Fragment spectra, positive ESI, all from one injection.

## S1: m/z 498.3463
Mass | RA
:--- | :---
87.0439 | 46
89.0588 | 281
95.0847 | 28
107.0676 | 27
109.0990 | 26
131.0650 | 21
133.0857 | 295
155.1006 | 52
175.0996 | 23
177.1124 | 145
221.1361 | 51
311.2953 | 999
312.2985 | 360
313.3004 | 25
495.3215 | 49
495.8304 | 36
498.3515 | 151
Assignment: Small ions: 133.0857 C6H13O3+, 89.0588 C4H9O2+. Elutes at 7.9 min.

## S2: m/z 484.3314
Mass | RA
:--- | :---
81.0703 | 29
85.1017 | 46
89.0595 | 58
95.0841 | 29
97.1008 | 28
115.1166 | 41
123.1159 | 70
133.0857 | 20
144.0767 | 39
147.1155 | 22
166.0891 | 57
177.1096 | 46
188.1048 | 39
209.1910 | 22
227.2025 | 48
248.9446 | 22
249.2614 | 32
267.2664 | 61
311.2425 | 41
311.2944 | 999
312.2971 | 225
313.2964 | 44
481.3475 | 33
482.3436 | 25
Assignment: Small ions: 123.1159 C9H15+, 89.0595 C4H9O2+. Elutes at 7.9 min.

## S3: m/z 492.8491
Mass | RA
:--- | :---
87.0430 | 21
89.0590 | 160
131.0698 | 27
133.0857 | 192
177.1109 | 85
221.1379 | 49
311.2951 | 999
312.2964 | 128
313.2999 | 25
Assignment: Small ions: 133.0857 C6H13O3+, 89.0590 C4H9O2+. Elutes at 7.9 min.

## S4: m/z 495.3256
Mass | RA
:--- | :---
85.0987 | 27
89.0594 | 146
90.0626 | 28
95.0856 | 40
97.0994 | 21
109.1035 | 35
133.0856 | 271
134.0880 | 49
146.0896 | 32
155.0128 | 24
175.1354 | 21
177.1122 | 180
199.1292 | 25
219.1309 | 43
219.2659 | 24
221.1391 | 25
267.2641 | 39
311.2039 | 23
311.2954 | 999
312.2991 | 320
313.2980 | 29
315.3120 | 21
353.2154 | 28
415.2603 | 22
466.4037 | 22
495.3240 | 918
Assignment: Small ions: 133.0856 C6H13O3+, 89.0594 C4H9O2+. Elutes at 7.9 min.

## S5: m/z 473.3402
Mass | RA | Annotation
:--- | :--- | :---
87.0435 | 30 | 
89.0588 | 232 | 
109.1005 | 21 | 
117.0918 | 29 | 
123.1146 | 29 | 
133.0851 | 286 | 
134.0887 | 24 | 
155.0968 | 22 | 
177.1113 | 175 | 
221.1391 | 42 | 
267.2670 | 40 | C18H35O+
311.2942 | 999 | C20H39O2+
312.2951 | 210 | 
471.3294 | 31 | 
Assignment: Tentatively Phylloquinone, CC(=CCC1=C(C)C(=O)c2ccccc2C1=O)CCCC(C)CCCC(C)CCCC(C)C or a related isomer (C31H46O2, [M+Na]+). A better scan would help confirm this. Estimated probability 0.52. Elutes at 7.9 min.
Candidates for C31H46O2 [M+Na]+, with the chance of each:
  0.52 Phylloquinone, CC(=CCC1=C(C)C(=O)c2ccccc2C1=O)CCCC(C)CCCC(C)CCCC(C)C
  0.48 something else

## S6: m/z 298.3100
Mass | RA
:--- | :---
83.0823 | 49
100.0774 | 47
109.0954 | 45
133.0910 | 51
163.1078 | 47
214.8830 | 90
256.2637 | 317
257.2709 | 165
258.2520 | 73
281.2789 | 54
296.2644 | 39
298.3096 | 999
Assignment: Likely formula C19H39NO ([M+H]+, ion C19H40NO+). Elutes at 7.9 min.

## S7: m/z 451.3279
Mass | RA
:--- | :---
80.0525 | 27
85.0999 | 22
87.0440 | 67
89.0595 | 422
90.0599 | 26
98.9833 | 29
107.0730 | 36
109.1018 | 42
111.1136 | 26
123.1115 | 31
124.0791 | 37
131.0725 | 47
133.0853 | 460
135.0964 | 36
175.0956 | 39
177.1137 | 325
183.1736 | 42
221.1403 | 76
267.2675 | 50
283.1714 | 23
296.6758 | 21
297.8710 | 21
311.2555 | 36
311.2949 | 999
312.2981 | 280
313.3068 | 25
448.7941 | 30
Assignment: Small ions: 133.0853 C6H13O3+, 89.0595 C4H9O2+, 87.0440 C4H7O2+. Elutes at 7.9 min.

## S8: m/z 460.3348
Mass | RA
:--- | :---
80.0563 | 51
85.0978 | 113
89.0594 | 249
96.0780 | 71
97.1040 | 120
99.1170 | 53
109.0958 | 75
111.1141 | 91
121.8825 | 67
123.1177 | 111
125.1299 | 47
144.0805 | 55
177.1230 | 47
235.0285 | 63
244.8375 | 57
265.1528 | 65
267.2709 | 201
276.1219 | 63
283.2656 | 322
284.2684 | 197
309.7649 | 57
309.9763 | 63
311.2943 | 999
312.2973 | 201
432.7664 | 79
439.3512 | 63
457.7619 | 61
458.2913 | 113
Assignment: Small ions: 144.0805 C10H10N+, 99.1170 C7H15+, 89.0594 C4H9O2+. Elutes at 7.9 min.

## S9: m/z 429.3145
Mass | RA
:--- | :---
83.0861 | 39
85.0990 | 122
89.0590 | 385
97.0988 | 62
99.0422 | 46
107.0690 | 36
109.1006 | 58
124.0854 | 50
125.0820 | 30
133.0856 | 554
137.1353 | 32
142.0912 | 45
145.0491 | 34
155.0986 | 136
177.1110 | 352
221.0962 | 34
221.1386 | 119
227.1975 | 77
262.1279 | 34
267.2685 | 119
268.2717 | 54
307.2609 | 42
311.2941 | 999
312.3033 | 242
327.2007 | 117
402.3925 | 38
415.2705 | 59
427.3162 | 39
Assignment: Small ions: 133.0856 C6H13O3+, 109.1006 C8H13+, 89.0590 C4H9O2+. Elutes at 8.0 min.

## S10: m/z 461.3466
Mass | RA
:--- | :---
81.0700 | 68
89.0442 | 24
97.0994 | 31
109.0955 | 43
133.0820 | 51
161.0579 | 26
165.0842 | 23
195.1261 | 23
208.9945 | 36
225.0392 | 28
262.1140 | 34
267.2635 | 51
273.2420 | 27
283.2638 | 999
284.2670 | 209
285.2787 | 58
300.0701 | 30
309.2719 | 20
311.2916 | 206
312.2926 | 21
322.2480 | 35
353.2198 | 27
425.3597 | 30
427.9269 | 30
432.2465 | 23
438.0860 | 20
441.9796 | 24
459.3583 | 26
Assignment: Ion formula probably C25H49O7+. A better scan would help confirm this. Elutes at 8.0 min.

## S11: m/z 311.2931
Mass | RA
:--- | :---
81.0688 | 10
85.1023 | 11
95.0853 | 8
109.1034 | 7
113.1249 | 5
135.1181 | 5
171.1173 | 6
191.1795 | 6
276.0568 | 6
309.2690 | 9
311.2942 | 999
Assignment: The ion is C20H39O2+. A better scan would help confirm this. Elutes at 8.1 min.

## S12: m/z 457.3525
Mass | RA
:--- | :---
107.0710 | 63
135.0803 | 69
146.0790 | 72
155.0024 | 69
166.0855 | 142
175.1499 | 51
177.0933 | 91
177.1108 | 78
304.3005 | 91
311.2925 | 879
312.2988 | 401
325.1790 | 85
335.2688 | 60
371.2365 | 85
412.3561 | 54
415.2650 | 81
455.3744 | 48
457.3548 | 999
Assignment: Neutral losses: C6H10O4 to 311.2925. Small ions: 135.0803 C9H11O+. Elutes at 8.1 min.

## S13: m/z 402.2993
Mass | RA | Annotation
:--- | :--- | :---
81.0664 | 25 | 
92.0471 | 21 | 
97.0994 | 24 | 
102.0986 | 24 | 
103.0776 | 29 | 
107.0522 | 31 | 
120.0437 | 999 | C7H6NO+
121.0455 | 41 | 
137.1282 | 27 | 
138.0563 | 362 | 
139.0611 | 28 | 
152.1139 | 34 | 
189.1254 | 24 | 
215.1784 | 28 | 
217.1644 | 38 | 
230.1710 | 31 | 
265.2641 | 89 | 
283.2316 | 24 | 
283.2589 | 37 | 
284.2630 | 21 | 
312.3132 | 34 | 
341.7874 | 45 | 
376.0179 | 38 | 
383.3119 | 25 | 
384.2930 | 21 | 
400.3749 | 36 | 
Assignment: Ion formula probably C25H40NO3+. Estimated probability 0.73. Elutes at 8.1 min.

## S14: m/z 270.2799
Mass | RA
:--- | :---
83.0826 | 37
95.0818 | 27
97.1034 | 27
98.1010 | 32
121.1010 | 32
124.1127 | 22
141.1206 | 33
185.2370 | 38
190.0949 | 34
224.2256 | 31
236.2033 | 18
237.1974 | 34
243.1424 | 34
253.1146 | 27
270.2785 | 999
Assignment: The ion is C17H36NO+. A better scan would help confirm this. Elutes at 8.1 min.

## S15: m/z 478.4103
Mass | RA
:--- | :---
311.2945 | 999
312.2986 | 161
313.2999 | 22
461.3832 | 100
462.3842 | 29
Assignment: The ion is C26H56NO6+. Some main peaks are unassigned, so the spectrum may be mixed. Elutes at 8.2 min.

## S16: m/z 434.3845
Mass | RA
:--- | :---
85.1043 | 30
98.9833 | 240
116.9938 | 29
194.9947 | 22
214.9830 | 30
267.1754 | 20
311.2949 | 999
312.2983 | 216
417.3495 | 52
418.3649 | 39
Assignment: The ion is C24H52NO5+. Some main peaks are unassigned, so the spectrum may be mixed. Elutes at 8.2 min.

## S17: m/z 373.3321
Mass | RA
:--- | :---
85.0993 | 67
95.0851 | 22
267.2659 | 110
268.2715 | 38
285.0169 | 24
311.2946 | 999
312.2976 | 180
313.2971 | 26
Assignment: The ion is C22H45O4+. A better scan would help confirm this. Elutes at 8.2 min.

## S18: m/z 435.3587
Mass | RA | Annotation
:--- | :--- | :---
83.0846 | 34 | 
85.1018 | 30 | 
98.9835 | 999 | H4O4P+
100.9871 | 45 | 
116.9934 | 101 | 
149.1342 | 25 | 
158.1200 | 36 | 
173.1310 | 26 | 
180.9779 | 27 | 
180.9963 | 20 | 
184.1221 | 21 | 
198.9944 | 38 | 
199.1443 | 24 | 
210.9800 | 30 | 
213.2586 | 20 | 
214.9832 | 21 | 
229.0022 | 44 | 
232.0123 | 25 | 
267.0896 | 36 | 
267.1678 | 47 | 
268.0906 | 34 | 
281.1026 | 20 | 
283.2590 | 27 | 
311.2952 | 138 | 
312.2932 | 75 | 
317.2672 | 22 | 
348.3595 | 21 | 
433.3077 | 71 | 
Assignment: [M+H]+ of C24H51O4P; best candidate, uncertain: Tris(2-ethylhexyl)phosphate, CCCCC(CC)COP(=O)(OCC(CC)CCCC)OCC(CC)CCCC. A better scan would help confirm this. Estimated probability 0.53. Elutes at 8.2 min.
Candidates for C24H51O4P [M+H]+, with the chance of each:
  0.53 Tris(2-ethylhexyl)phosphate, CCCCC(CC)COP(=O)(OCC(CC)CCCC)OCC(CC)CCCC
  0.06 trioctyl phosphate, CCCCCCCCOP(=O)(OCCCCCCCC)OCCCCCCCC
  0.41 something else

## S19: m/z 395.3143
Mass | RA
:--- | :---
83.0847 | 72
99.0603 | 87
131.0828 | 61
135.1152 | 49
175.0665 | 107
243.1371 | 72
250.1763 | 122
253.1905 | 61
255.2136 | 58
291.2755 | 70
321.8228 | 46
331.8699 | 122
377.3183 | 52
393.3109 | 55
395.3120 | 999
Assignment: Ion formula probably C24H43O4+. A better scan would help confirm this. Elutes at 8.2 min.

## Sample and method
Sample origin: Homo sapiens
Acquired on: maXis impact HD
Preparation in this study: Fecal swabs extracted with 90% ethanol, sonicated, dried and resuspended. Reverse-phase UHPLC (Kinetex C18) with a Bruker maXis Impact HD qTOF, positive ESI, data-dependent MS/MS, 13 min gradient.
Extract: 90% ethanol-water
Material: stool (fecal swab)
Method: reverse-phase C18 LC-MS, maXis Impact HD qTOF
Dataset: American Gut Phase 1 - Metabolomics
Tags: human, stool, fecal, metabolome
